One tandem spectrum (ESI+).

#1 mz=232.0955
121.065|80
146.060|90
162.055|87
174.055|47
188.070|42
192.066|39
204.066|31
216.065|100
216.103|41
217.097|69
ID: Mass differences fit C2H4 to 204.066. Fragments with one fitting formula: 121.065 C8H9O+. It comes off at 490 s.

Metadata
Organism listed for the study: Streptomyces
Instrument: Q Exactive
Extract: methanol
Genotype: wild type
Medium: MYM
Dataset: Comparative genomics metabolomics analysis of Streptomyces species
